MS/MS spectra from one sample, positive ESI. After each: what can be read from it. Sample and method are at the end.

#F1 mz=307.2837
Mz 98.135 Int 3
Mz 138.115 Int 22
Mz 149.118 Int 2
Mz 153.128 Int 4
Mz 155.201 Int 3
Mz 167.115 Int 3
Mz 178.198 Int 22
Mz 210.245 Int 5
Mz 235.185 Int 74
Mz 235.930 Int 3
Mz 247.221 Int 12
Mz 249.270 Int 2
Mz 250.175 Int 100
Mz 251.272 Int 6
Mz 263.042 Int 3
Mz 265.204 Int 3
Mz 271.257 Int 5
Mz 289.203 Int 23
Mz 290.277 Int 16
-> Composition C18H35N4+; not identified further. A better scan would help confirm this. Much of the strong signal is not assigned to this ion. RT 11.1 min.

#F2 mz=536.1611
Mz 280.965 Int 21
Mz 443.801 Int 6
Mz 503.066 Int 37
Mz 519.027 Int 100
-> Likely siloxane background ion. A better scan would help confirm this. (p = 0.93). RT 11.1 min.

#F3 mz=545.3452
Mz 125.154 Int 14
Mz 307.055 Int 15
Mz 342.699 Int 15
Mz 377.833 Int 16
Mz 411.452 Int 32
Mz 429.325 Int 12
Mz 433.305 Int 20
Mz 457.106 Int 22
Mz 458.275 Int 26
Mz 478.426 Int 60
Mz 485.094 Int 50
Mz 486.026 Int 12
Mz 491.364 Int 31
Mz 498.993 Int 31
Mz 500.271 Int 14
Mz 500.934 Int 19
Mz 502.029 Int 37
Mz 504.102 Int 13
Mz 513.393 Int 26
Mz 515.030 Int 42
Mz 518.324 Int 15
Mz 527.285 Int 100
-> Best ion formula, uncertain: C31H50N2O4P+. Another ion of the same compound would help confirm this. Much of the strong signal is not assigned to this ion. RT 11.7 min.

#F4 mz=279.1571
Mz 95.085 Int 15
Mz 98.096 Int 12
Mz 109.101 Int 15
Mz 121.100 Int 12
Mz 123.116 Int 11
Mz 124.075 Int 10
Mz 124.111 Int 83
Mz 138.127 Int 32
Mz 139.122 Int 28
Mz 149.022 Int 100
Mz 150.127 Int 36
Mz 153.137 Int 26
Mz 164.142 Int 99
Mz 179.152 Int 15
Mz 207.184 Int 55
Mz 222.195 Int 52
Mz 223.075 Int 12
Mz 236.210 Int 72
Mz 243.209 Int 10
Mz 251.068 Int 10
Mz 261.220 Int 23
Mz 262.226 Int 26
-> Best ion formula, uncertain: C16H23O4+. RT 11.5 min.

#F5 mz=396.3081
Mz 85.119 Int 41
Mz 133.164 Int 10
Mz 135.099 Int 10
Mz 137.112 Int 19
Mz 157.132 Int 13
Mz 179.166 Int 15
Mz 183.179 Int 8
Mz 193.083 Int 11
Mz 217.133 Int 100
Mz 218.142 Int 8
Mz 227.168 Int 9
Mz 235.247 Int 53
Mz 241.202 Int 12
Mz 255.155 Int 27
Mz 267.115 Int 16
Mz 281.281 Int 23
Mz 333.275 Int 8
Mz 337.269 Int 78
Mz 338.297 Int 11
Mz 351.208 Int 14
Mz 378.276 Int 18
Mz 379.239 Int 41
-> Best ion formula, uncertain: C23H42NO4+. A better scan would help confirm this. RT 11.6 min.

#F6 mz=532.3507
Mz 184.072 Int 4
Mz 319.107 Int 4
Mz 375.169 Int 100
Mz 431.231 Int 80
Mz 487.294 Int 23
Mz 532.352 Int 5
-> Losses from the precursor: C2H7N to 487.294. Tentative formulas, best first: C31H51NO4P+ (100% of fragment height). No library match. RT 11.5 min.

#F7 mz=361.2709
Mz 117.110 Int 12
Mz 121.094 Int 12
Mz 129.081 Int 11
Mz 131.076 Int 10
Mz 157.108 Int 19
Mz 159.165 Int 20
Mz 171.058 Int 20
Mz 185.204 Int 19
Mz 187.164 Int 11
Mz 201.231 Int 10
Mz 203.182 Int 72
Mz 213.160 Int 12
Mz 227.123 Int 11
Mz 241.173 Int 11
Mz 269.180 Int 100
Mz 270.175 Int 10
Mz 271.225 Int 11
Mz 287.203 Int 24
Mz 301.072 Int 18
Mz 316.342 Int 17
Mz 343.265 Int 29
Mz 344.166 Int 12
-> Best ion formula, uncertain: C23H37O3+. Much of the strong signal is not assigned to this ion. RT 11.6 min.

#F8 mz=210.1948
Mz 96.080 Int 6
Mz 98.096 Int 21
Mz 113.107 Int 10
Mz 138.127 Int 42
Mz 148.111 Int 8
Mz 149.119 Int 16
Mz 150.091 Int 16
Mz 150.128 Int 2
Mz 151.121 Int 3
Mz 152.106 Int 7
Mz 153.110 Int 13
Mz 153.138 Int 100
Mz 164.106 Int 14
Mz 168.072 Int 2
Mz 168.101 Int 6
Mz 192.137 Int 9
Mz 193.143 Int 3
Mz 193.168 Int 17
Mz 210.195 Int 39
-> C12H24N3+; most likely C12H23N3 as [M+H]+. No structure assigned. (p = 0.84). RT 11.6 min.
Peak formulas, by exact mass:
  96.080 C6H10N+
  98.096 C6H12N+
  113.107 C6H13N2+ (C6H11N lost)
  138.127 C9H16N+ (C3H8N2 lost)
  149.119 C10H15N+•
  153.138 C9H17N2+ (C3H7N lost)
  193.168 C12H21N2+ (NH3 lost)
  210.195 precursor

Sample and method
Organism or sample type: Mus musculus
Study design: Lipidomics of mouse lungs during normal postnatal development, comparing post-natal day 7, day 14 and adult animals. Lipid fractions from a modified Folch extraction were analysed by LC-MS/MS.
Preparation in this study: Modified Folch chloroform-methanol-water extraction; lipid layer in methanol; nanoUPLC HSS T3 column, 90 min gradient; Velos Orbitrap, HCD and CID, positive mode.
Strain: C57BL/6J
Method: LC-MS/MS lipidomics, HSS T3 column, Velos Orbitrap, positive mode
Material: lung
Title: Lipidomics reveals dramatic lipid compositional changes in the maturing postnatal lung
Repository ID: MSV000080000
